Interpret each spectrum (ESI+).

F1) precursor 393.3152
393.3156 [100] [C28H41O+ (precursor)]
268.1825 [82] [C19H24O+•]
69.0703 [40] [C5H9+]
269.1862 [17]
83.0857 [11] [C6H11+]
267.1747 [8] [C19H23O+]
57.0704 [7] [C4H9+]
109.1013 [7] [C8H13+]
253.1590 [6] [C18H21O+]
199.1118 [4] [C14H15O+]
95.0856 [4] [C7H11+]
195.1234 [4]
121.1013 [4] [C9H13+]
211.1481 [4] [C16H19+]
Call: [M+H]+ of C28H40O; best candidate, uncertain: Ergosta-4,6,8(14),22-tetraen-3-one, CC(C)C(C)C=CC(C)C1CCC2=C3C=CC4=CC(=O)CCC4(C)C3CCC21C. Estimated probability 0.68. Retention time: 7.9 min.
Candidates for C28H40O [M+H]+, with the chance of each: Ergosta-4,6,8(14),22-tetraen-3-one, CC(C)C(C)C=CC(C)C1CCC2=C3C=CC4=CC(=O)CCC4(C)C3CCC21C (0.68); other (0.32)

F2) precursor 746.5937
337.2740 [100] [C21H37O3+]
89.0598 [23]
338.2769 [21]
59.0497 [21] [C3H7O+]
81.0701 [20] [C6H9+]
109.1015 [13] [C8H13+]
95.0855 [11] [C7H11+]
107.0858 [11] [C8H11+]
339.2889 [10] [C21H39O3+]
133.0861 [9]
93.0700 [9] [C7H9+]
489.7166 [7]
339.2692 [7] [C24H35O+]
741.7788 [7]
Call: Best ion formula, uncertain: C43H81NNaO7+. This ion alone may not settle the call. Estimated probability 0.58. Retention time: 7.9 min.

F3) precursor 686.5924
313.2741 [100] [C19H37O3+]
95.0857 [23] [C7H11+]
71.0859 [19] [C5H11+]
57.0704 [19] [C4H9+]
314.2776 [19]
81.0702 [18] [C6H9+]
83.0858 [16] [C6H11+]
109.1014 [13] [C8H13+]
85.1014 [11] [C6H13+]
97.1014 [10] [C7H13+]
67.0547 [9] [C5H7+]
239.2371 [9] [C16H31O+]
69.0703 [8] [C5H9+]
123.1169 [8] [C9H15+]
Call: Ion C40H80NO7+, likely [M+NH4]+ of C40H76O7; structure open. Estimated probability 0.85. Retention time: 7.9 min.

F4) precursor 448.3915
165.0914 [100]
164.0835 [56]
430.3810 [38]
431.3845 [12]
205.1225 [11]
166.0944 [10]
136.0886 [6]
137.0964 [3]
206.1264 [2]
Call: Mass differences fit H2O to 430.3810. Fragments with one fitting formula: 165.0914 C10H13O2+. Tentative formulas, best first: C27H50N3O2+ (score 0.50, explains 78%). Retention time: 7.9 min.

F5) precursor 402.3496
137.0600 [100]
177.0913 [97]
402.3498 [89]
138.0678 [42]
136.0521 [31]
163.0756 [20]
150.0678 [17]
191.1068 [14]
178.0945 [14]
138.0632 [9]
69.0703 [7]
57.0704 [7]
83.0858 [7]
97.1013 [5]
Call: Fragments with one fitting formula: 137.0600 C8H9O2+, 83.0858 C6H11+, 69.0703 C5H9+, 57.0704 C4H9+. Retention time: 8.0 min.

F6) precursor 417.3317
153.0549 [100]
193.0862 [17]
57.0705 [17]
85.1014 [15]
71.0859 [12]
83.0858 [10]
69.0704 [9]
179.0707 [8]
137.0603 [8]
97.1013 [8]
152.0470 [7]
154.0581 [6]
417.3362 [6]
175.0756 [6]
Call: Fragments with one fitting formula: 153.0549 C8H9O3+, 137.0603 C8H9O2+, 97.1013 C7H13+, 85.1014 C6H13+, 83.0858 C6H11+, 71.0859 C5H11+, 69.0704 C5H9+, 57.0705 C4H9+. Retention time: 8.0 min.

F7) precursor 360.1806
163.0756 [100] [C10H11O2+]
105.0337 [33] [C7H5O+]
164.0788 [12]
123.0808 [2]
91.8914 [2]
Call: [M+NH4]+ of C20H22O5; best candidate, uncertain: Di(propylene glycol) dibenzoate, CC(COCC(C)OC(=O)c1ccccc1)OC(=O)c1ccccc1. Class: Benzene and substituted derivatives. Estimated probability 0.63. Retention time: 8.0 min.
Candidates for C20H22O5 [M+NH4]+, with the chance of each: Di(propylene glycol) dibenzoate, CC(COCC(C)OC(=O)c1ccccc1)OC(=O)c1ccccc1 (0.63); 2-(2-benzoyloxypropoxy)propyl benzoate, CC(COC(=O)c1ccccc1)OCC(C)OC(=O)c1ccccc1 (0.14); 2-(1-benzoyloxypropan-2-yloxy)propyl benzoate, CC(COC(=O)c1ccccc1)OC(C)COC(=O)c1ccccc1 (0.06); 3-(3-benzoyloxypropoxy)propyl benzoate, O=C(OCCCOCCCOC(=O)c1ccccc1)c1ccccc1 (0.04); other (0.13)

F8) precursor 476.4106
167.0705 [100] [C9H11O3+]
431.3527 [68] [C28H47O3+ (C2H7N lost)]
151.0758 [20] [C9H11O2+]
193.0860 [18] [C11H13O3+]
432.3557 [14]
57.0704 [12] [C4H9+]
81.0703 [12] [C6H9+]
97.1013 [11] [C7H13+]
109.1015 [10] [C8H13+]
123.0806 [10] [C8H11O+]
95.0856 [9] [C7H11+]
97.0650 [9] [C6H9O+]
306.8081 [8]
71.0858 [7] [C5H11+]
Call: Best ion formula, uncertain: C30H54NO3+. Estimated probability 0.60. Retention time: 8.0 min.

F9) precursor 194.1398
154.1090 [100] [C6H12N5+ (C3H4 lost)]
135.1170 [70]
178.1090 [66] [C8H12N5+ (CH4 lost)]
113.0823 [63] [C4H9N4+ (C5H7N lost)]
136.0872 [50] [C7H10N3+ (C2H6N2 lost)]
194.1402 [40] [C9H16N5+ (precursor)]
137.0824 [38] [C6H9N4+ (C3H7N lost)]
112.0871 [37] [C5H10N3+ (C4H6N2 lost)]
177.1138 [36]
149.0824 [35] [C7H9N4+ (C2H7N lost)]
110.0714 [33] [C5H8N3+ (C4H8N2 lost)]
111.0919 [31] [C6H11N2+ (C3H5N3 lost)]
155.0930 [29]
179.0929 [27]
Call: Best ion formula, uncertain: C9H16N5+. Estimated probability 0.57. Retention time: 8.0 min.

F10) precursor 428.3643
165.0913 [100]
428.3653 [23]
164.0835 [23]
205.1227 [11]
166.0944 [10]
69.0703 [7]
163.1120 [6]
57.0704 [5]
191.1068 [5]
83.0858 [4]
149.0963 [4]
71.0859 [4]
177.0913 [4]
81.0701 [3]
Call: Fragments with one fitting formula: 165.0913 C10H13O2+, 163.1120 C11H15O+, 69.0703 C5H9+, 57.0704 C4H9+. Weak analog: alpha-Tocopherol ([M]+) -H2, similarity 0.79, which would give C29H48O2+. Retention time: 8.0 min.

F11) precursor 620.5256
95.0857 [100] [C7H11+]
81.0701 [78] [C6H9+]
291.2322 [46] [C19H31O2+]
121.1014 [46] [C9H13+]
67.0546 [44] [C5H7+]
293.2481 [36] [C19H33O2+]
109.1014 [31] [C8H13+]
123.1168 [25] [C9H15+]
107.0858 [24] [C8H11+]
93.0700 [23] [C7H9+]
135.1171 [21] [C10H15+]
133.1015 [20] [C10H13+]
147.1171 [18] [C11H15+]
149.1326 [17] [C11H17+]
Call: Best ion formula, uncertain: C38H70NO5+. Retention time: 8.0 min.

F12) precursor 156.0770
110.0714 [100] [C5H8N3+ histidine immonium]
98.0476 [24]
69.0452 [19] [C3H5N2+ (C3H5NO2 lost)]
139.0742 [18] [C6H9N3O+•]
111.0748 [6]
138.0664 [5] [C6H8N3O+ (H2O lost)]
114.1027 [5]
97.0762 [4]
138.1028 [3]
87.0554 [3]
111.0919 [3]
109.0762 [3]
112.0871 [3]
114.0663 [2]
Call: Likely histidine, NC(Cc1c[nH]cn1)C(=O)O (C6H9N3O2, [M+H]+). Estimated probability 0.78. Retention time: 8.0 min.
Candidates for C6H9N3O2 [M+H]+, with the chance of each: histidine, NC(Cc1c[nH]cn1)C(=O)O (0.78); other (0.22)

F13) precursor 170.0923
124.0872 [100] [C6H10N3+ (CH2O2 lost)]
59.0609 [48] [C2H7N2+]
83.0606 [45] [C4H7N2+ (C3H5NO2 lost)]
98.0477 [44]
139.0742 [32] [C6H9N3O+•]
111.0919 [30] [C6H11N2+ (CHNO2 lost)]
98.0714 [26] [C4H8N3+ (C3H4O2 lost)]
100.1122 [17]
56.0501 [16] [C3H6N+]
110.0714 [16] [C5H8N3+ (C2H4O2 lost)]
97.0636 [15]
85.0762 [11] [C4H9N2+ (C3H3NO2 lost)]
125.0711 [11] [C6H9N2O+ (CH3NO lost)]
126.1027 [10] [C6H12N3+ (CO2 lost)]
Call: Ion C7H12N3O2+, likely [M+H]+ of C7H11N3O2; structure open. Estimated probability 0.76. Retention time: 8.0 min.

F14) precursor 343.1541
163.0755 [100] [C10H11O2+]
105.0336 [71] [C7H5O+]
164.0791 [12]
106.0370 [5]
89.0598 [3]
87.0442 [3]
Call: [M+H]+ of C20H22O5; best candidate, uncertain: Di(propylene glycol) dibenzoate, CC(COCC(C)OC(=O)c1ccccc1)OC(=O)c1ccccc1. Estimated probability 0.61. Retention time: 8.0 min.
Candidates for C20H22O5 [M+H]+, with the chance of each: Di(propylene glycol) dibenzoate, CC(COCC(C)OC(=O)c1ccccc1)OC(=O)c1ccccc1 (0.61); 2-(2-benzoyloxypropoxy)propyl benzoate, CC(COC(=O)c1ccccc1)OCC(C)OC(=O)c1ccccc1 (0.11); 3-(3-benzoyloxypropoxy)propyl benzoate, O=C(OCCCOCCCOC(=O)c1ccccc1)c1ccccc1 (0.10); 2-(1-benzoyloxypropan-2-yloxy)propyl benzoate, CC(COC(=O)c1ccccc1)OC(C)COC(=O)c1ccccc1 (0.09); other (0.09)

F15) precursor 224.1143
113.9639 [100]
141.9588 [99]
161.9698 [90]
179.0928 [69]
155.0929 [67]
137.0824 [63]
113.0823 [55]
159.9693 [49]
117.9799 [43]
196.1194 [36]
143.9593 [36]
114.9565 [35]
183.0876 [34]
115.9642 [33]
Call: Mass differences fit CO to 196.1194, CH3NO to 179.0928. Fragments with one fitting formula: 155.0929 C6H11N4O+, 137.0824 C6H9N4+, 113.0823 C4H9N4+. Retention time: 8.1 min.

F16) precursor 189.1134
149.0824 [100] [C7H9N4+ (C3H4 lost)]
67.0295 [49] [C3H3N2+]
148.0871 [39] [C8H10N3+ (C2H3N lost)]
107.0605 [27] [C6H7N2+ (C4H6N2 lost)]
80.0497 [26] [C5H6N+]
173.0824 [18] [C9H9N4+ (CH4 lost)]
110.0713 [17] [C5H8N3+ (C5H5N lost)]
150.0906 [16] [C7H10N4+•]
108.0557 [14] [C5H6N3+ (C5H7N lost)]
122.0715 [13] [C6H8N3+ (C4H5N lost)]
189.1135 [12] [C10H13N4+ (precursor)]
163.0980 [12] [C8H11N4+ (C2H2 lost)]
151.0981 [11] [C7H11N4+ (C3H2 lost)]
150.1029 [10] [C8H12N3+ (C2HN lost)]
Call: Best ion formula, uncertain: C10H13N4+. This scan alone may not settle the call. Estimated probability 0.87. Retention time: 8.1 min.

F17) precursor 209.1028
168.0770 [100] [C7H10N3O2+ (C2H3N lost)]
163.0980 [32] [C8H11N4+ (CH2O2 lost)]
150.0665 [22] [C7H8N3O+ (C2H5NO lost)]
122.0714 [21] [C6H8N3+ (C3H5NO2 lost)]
164.0820 [18] [C8H10N3O+ (CH3NO lost)]
110.0714 [14] [C5H8N3+ (C4H5NO2 lost)]
111.0554 [14] [C5H7N2O+ (C4H6N2O lost)]
97.0762 [14] [C5H9N2+]
124.0872 [12] [C6H10N3+ (C3H3NO2 lost)]
123.0793 [11] [C6H9N3+•]
98.0714 [11] [C4H8N3+]
209.1035 [10] [C9H13N4O2+ (precursor)]
165.1139 [10] [C8H13N4+ (CO2 lost)]
59.0609 [9] [C2H7N2+]
Call: Best ion formula, uncertain: C9H13N4O2+. Estimated probability 0.88. Retention time: 8.1 min.

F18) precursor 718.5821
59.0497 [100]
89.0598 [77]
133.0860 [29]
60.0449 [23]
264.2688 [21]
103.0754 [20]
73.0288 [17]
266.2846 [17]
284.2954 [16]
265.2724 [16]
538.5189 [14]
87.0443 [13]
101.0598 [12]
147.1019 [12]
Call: Mass differences fit C6H12O6 to 538.5189. Fragments with one fitting formula: 147.1019 C7H15O3+, 133.0860 C6H13O3+, 103.0754 C5H11O2+, 101.0598 C5H9O2+, 89.0598 C4H9O2+, 87.0443 C4H7O2+, 73.0288 C3H5O2+, 60.0449 C2H6NO+, 59.0497 C3H7O+. Possible markers: 133.0860 (polyethylene glycol unit), 89.0598 (polyethylene glycol unit). Tentative formulas, best first: C40H80NO9+ (score 0.43, explains 95%). Retention time: 8.1 min.

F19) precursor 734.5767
89.0599 [100]
59.0497 [95] [C3H7O+]
60.0449 [54] [C2H6NO+]
282.2795 [53] [C18H36NO+]
133.0860 [31]
264.2689 [28] [C18H34N+]
103.0755 [24] [C5H11O2+]
101.0598 [20] [C5H9O2+]
87.0442 [19] [C4H7O2+]
73.0288 [17] [C3H5O2+]
300.2899 [16] [C18H38NO2+]
147.1017 [13] [C7H15O3+]
69.0703 [11] [C5H9+]
55.0548 [11] [C4H7+]
Call: Probably HexCer 34:0;O4, C40H79NO10, as [M+H]+. Estimated probability 0.88. Retention time: 8.1 min.

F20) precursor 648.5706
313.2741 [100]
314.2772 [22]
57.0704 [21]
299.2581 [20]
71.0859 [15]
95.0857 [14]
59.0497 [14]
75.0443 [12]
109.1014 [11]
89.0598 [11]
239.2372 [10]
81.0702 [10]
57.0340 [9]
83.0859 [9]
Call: Fragments with one fitting formula: 109.1014 C8H13+, 95.0857 C7H11+, 89.0598 C4H9O2+, 83.0859 C6H11+, 81.0702 C6H9+, 75.0443 C3H7O2+, 71.0859 C5H11+, 59.0497 C3H7O+, 57.0704 C4H9+, 57.0340 C3H5O+. Retention time: 8.1 min.

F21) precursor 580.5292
60.0449 [100] [C2H6NO+]
282.2795 [45] [C18H36NO+]
264.2692 [44] [C18H34N+]
95.0856 [24] [C7H11+]
67.0547 [22] [C5H7+]
300.2899 [22] [C18H38NO2+]
81.0701 [17] [C6H9+]
69.0703 [14] [C5H9+]
265.2529 [12] [C18H33O+]
283.2836 [11]
83.0857 [11] [C6H11+]
301.2928 [9]
59.0497 [8] [C3H7O+]
270.2795 [7] [C17H36NO+]
Call: Ion C36H70NO4+, likely [M+H]+ of C36H69NO4; structure open. Estimated probability 0.94. Retention time: 8.1 min.

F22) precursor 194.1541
194.1541 [100] [C12H20NO+ (precursor)]
135.1170 [86] [C10H15+ (C2H5NO lost)]
135.0442 [60]
93.0700 [34] [C7H9+]
60.0449 [28] [C2H6NO+]
58.0657 [22] [C3H8N+]
152.1436 [16] [C10H18N+ (C2H2O lost)]
107.0856 [16] [C8H11+ (C4H9NO lost)]
136.1203 [9]
89.0598 [7]
109.1013 [6] [C8H13+ (C4H7NO lost)]
136.0475 [6]
107.0492 [3]
152.1185 [2]
Call: Ion C12H20NO+, likely [M+H]+ of C12H19NO; structure open. Estimated probability 0.85. Retention time: 8.1 min.
Candidates for C12H19NO [M+H]+, with the chance of each: N-(1-adamantyl)acetamide, CC(=O)NC12CC3CC(CC(C3)C1)C2 (0.06); N-(4,7,7-trimethyl-3-bicyclo[4.1.0]hept-4-enyl)acetamide, CC(=O)NC1CC2C(C=C1C)C2(C)C (0.04); other (0.90)

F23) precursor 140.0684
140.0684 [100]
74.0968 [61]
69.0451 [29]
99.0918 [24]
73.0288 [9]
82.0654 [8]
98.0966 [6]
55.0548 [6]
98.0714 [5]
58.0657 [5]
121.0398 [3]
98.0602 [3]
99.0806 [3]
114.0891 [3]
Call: Fragments with one fitting formula: 98.0714 C4H8N3+, 98.0602 C5H8NO+, 73.0288 C3H5O2+, 69.0451 C3H5N2+, 58.0657 C3H8N+, 55.0548 C4H7+. Retention time: 8.2 min.

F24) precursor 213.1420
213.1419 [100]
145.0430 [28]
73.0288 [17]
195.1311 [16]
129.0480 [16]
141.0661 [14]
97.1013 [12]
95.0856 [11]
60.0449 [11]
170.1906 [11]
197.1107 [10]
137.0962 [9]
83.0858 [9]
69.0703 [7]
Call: Mass differences fit H2O to 195.1311. Fragments with one fitting formula: 97.1013 C7H13+, 95.0856 C7H11+, 83.0858 C6H11+, 69.0703 C5H9+. Retention time: 8.2 min.

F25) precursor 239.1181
239.1182 [100] [C15H15N2O+ (precursor)]
146.0603 [28] [C9H8NO+ (C6H7N lost)]
147.0682 [27] [C9H9NO+•]
69.0703 [17] [C5H9+]
198.2218 [13]
97.1013 [10]
90.9768 [10]
111.1170 [9]
60.0449 [9] [C2H6NO+]
83.0857 [8]
118.0652 [7] [C8H8N+]
211.1236 [7] [C14H15N2+ (CO lost)]
198.0917 [6] [C13H12NO+ (C2H3N lost)]
100.1123 [6]
Call: Best ion formula, uncertain: C15H15N2O+. This scan alone may not settle the call. Estimated probability 0.70. Retention time: 8.2 min.

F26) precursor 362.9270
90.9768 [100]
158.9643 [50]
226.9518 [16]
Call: Probably not a sample metabolite as such: salt cluster ion, C5H5O10Na6+. Estimated probability 0.94. Retention time: 8.2 min.

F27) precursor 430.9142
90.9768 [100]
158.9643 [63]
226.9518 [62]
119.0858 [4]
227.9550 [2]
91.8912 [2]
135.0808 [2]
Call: Probably not a sample metabolite as such: salt cluster ion, C6H6O12Na7+. Estimated probability 0.84. Retention time: 8.2 min.

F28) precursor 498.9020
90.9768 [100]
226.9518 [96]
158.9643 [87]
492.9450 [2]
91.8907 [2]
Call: Probably not a sample metabolite as such: salt cluster ion, C7H3O10F6Na6+. Estimated probability 0.96. Retention time: 8.2 min.

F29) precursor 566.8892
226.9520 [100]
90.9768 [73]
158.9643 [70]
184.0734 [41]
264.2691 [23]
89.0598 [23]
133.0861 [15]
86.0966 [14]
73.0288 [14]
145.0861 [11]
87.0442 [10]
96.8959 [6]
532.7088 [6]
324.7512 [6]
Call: Likely inorganic or metal-containing ion. This scan alone may not settle the call. Estimated probability 0.78. Retention time: 8.2 min.

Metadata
Sample origin: Mus musculus
MS platform: Q Exactive
Study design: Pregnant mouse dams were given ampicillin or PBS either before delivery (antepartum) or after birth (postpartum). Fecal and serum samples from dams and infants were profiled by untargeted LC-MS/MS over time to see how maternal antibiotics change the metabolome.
Method: C18 positive mode DDA Q Exactive
Material: feces
Data set: Maternal Infant Mouse Antibiotics
Keywords: antibiotics, milk
Accession: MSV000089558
